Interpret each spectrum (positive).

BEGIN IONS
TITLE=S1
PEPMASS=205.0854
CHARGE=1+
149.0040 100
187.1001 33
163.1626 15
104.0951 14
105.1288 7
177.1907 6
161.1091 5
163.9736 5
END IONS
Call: Tentative composition C12H13O3+. This scan alone may not settle the call. Much of the strong signal is not assigned to this ion. It comes off at 522 s.

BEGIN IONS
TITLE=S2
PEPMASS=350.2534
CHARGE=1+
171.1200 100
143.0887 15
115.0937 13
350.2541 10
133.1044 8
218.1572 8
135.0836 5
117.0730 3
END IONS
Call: Formula candidates: C18H40NOS2+ 0.18. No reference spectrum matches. It comes off at 526 s.

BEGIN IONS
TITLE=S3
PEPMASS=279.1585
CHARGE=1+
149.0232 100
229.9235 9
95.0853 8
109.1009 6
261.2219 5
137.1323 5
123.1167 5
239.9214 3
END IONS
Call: [M+H]+ of C16H22O4; a weak lead is Dibutyl phthalate, CCCCOC(=O)c1ccccc1C(=O)OCCCC or something close to it. Class: Benzene and substituted derivatives. Confidence 0.50. It comes off at 527 s.
Ranked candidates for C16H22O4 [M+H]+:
  50% Dibutyl phthalate, CCCCOC(=O)c1ccccc1C(=O)OCCCC
  7% Diisobutyl phthalate, CC(C)COC(=O)c1ccccc1C(=O)OCC(C)C
  5% MEHP, CCCCC(CC)COC(=O)c1ccccc1C(=O)O
  38% other
Peaks:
  95.0853 C7H11+
  109.1009 C8H13+
  123.1167 C9H15+
  137.1323 C10H17+
  149.0232 C8H5O3+

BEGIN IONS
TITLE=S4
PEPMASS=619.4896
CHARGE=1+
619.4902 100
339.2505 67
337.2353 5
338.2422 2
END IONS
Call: Tentative composition C36H68NaO6+. This scan alone may not settle the call. Confidence 0.84. It comes off at 529 s.
Peaks:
  337.2353 C18H34NaO4+
  339.2505 C18H36NaO4+
  619.4902 C36H68NaO6+ precursor

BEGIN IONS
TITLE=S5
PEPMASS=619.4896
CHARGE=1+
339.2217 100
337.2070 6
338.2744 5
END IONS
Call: Tentative composition C36H68NaO6+. This scan alone may not settle the call. Much of the strong signal is not assigned to this ion. It comes off at 530 s.

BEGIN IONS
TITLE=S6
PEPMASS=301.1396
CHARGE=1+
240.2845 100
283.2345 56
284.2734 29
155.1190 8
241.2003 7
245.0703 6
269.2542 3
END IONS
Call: Tentative composition C16H22NaO4+. This scan alone may not settle the call. Much of the strong signal is not assigned to this ion. It comes off at 532 s.

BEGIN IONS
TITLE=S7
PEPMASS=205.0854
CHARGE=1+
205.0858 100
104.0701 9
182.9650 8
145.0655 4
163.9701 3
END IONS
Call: Tentative composition C12H13O3+. This scan alone may not settle the call. It comes off at 532 s.

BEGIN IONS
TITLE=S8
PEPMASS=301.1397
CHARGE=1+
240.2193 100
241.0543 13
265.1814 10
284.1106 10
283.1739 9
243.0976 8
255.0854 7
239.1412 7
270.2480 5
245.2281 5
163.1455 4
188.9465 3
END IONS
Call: Tentative composition C16H22NaO4+. This scan alone may not settle the call. Much of the strong signal is not assigned to this ion. It comes off at 543 s.

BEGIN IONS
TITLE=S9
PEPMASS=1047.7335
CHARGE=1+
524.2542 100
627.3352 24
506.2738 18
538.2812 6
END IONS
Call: Tentative composition C52H109N2O14P2+. This scan alone may not settle the call. Much of the strong signal is not assigned to this ion. It comes off at 544 s.

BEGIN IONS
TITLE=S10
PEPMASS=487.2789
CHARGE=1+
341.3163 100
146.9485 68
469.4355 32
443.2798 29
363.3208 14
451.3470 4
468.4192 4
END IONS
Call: Tentative composition C23H45NaO7P+. This scan alone may not settle the call. It comes off at 546 s.

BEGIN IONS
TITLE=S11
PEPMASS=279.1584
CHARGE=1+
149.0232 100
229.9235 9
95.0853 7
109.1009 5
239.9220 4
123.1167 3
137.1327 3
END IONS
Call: [M+H]+ of C16H22O4; a weak lead is Dibutyl phthalate, CCCCOC(=O)c1ccccc1C(=O)OCCCC or something close to it. Class: Benzene and substituted derivatives. Confidence 0.50. It comes off at 547 s.
Ranked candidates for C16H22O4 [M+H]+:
  50% Dibutyl phthalate, CCCCOC(=O)c1ccccc1C(=O)OCCCC
  7% Diisobutyl phthalate, CC(C)COC(=O)c1ccccc1C(=O)OCC(C)C
  5% MEHP, CCCCC(CC)COC(=O)c1ccccc1C(=O)O
  38% other
Peaks:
  95.0853 C7H11+
  109.1009 C8H13+
  149.0232 C8H5O3+

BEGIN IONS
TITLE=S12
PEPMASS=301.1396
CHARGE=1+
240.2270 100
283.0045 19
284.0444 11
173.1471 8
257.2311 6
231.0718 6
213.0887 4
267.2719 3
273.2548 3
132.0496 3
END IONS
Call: Tentative composition C16H22NaO4+. Another ion of the same compound would help confirm this. Much of the strong signal is not assigned to this ion. It comes off at 553 s.

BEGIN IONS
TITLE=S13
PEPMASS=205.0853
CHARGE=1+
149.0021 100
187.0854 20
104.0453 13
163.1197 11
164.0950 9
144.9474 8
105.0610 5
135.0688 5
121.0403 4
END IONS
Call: Tentative composition C12H13O3+. This scan alone may not settle the call. Much of the strong signal is not assigned to this ion. It comes off at 554 s.

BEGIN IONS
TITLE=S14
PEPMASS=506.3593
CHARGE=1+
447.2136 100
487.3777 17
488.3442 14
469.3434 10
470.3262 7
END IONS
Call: Tentative composition C26H53NO6P+. Much of the strong signal is not assigned to this ion. It comes off at 555 s.

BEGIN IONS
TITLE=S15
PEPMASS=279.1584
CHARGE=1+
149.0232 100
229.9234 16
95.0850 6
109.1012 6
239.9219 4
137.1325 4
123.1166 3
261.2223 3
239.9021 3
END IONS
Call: [M+H]+ of C16H22O4; a weak lead is Dibutyl phthalate, CCCCOC(=O)c1ccccc1C(=O)OCCCC or something close to it. Class: Benzene and substituted derivatives. Confidence 0.50. It comes off at 556 s.
Ranked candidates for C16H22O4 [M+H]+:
  50% Dibutyl phthalate, CCCCOC(=O)c1ccccc1C(=O)OCCCC
  7% Diisobutyl phthalate, CC(C)COC(=O)c1ccccc1C(=O)OCC(C)C
  5% MEHP, CCCCC(CC)COC(=O)c1ccccc1C(=O)O
  38% other
Peaks:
  95.0850 C7H11+
  109.1012 C8H13+
  149.0232 C8H5O3+

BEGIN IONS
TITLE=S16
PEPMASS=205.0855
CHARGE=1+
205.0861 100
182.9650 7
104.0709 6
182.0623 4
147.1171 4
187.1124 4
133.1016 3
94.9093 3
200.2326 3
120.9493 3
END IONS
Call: Tentative composition C12H13O3+. This scan alone may not settle the call. It comes off at 564 s.

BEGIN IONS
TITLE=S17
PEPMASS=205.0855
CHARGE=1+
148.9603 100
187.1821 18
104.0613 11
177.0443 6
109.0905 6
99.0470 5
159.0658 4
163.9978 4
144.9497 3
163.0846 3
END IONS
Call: Likely inorganic or metal-containing ion. This scan alone may not settle the call. Confidence 0.78. It comes off at 565 s.

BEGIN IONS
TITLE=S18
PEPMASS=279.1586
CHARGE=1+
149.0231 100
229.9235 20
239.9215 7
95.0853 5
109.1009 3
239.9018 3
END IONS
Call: Ion C16H23O4+, likely [M+H]+ of C16H22O4; structure open. This scan alone may not settle the call. Confidence 0.87. It comes off at 566 s.
Ranked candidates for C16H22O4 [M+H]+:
  27% Dibutyl phthalate, CCCCOC(=O)c1ccccc1C(=O)OCCCC
  7% Diisobutyl phthalate, CC(C)COC(=O)c1ccccc1C(=O)OCC(C)C
  6% Octyl hydrogen phthalate, CCCCCCCCOC(=O)c1ccccc1C(=O)O
  60% other
Peaks:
  95.0853 C7H11+
  149.0231 C8H5O3+

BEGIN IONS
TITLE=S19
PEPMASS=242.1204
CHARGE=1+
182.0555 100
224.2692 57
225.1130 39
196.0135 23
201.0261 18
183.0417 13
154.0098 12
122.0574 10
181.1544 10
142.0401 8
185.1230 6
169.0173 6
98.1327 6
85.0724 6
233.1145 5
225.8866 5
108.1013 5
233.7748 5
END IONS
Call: Tentative composition C12H20NO2S+. This scan alone may not settle the call. Much of the strong signal is not assigned to this ion. It comes off at 567 s.

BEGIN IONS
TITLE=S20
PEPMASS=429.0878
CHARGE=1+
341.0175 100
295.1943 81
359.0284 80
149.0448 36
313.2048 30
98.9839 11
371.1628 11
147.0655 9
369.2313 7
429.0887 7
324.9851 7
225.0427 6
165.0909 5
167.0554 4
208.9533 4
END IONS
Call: Likely siloxane background ion. Confidence 0.95. It comes off at 571 s.

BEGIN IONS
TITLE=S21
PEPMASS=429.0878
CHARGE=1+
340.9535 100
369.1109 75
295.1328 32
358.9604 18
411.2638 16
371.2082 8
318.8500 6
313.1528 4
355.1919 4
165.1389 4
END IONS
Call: Likely siloxane background ion. This scan alone may not settle the call. Confidence 0.93. It comes off at 572 s.

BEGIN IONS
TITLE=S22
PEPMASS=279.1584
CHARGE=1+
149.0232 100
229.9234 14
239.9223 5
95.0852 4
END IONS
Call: Ion C16H23O4+, likely [M+H]+ of C16H22O4; structure open. Confidence 0.92. It comes off at 574 s.
Ranked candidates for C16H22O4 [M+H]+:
  30% Dibutyl phthalate, CCCCOC(=O)c1ccccc1C(=O)OCCCC
  8% Diisobutyl phthalate, CC(C)COC(=O)c1ccccc1C(=O)OCC(C)C
  5% MEHP, CCCCC(CC)COC(=O)c1ccccc1C(=O)O
  5% Octyl hydrogen phthalate, CCCCCCCCOC(=O)c1ccccc1C(=O)O
  52% other
Peaks:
  149.0232 C8H5O3+

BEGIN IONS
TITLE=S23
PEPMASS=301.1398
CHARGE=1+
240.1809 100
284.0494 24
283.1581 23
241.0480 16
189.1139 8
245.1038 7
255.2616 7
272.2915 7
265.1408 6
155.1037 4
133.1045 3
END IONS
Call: Ion formula C16H22NaO4+; adduct and structure open. Another ion of the same compound would help confirm this. Much of the strong signal is not assigned to this ion. It comes off at 576 s.

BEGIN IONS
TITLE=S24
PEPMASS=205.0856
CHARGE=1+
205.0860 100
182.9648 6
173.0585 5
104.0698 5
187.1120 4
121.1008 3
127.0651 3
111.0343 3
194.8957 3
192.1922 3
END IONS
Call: Tentative composition C12H13O3+. This scan alone may not settle the call. It comes off at 577 s.

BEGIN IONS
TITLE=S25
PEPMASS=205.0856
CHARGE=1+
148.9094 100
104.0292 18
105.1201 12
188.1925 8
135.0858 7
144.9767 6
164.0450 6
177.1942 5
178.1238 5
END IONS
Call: Tentative composition C12H13O3+. This scan alone may not settle the call. Much of the strong signal is not assigned to this ion. It comes off at 578 s.

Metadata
Organism or sample type: Homo sapiens
Instrument: LTQ Velos ETD
This injection: method: LC-MS/MS lipidomics positive mode; material: blood plasma; clinical group: undiagnosed disease network participant (proband or relative)
Project: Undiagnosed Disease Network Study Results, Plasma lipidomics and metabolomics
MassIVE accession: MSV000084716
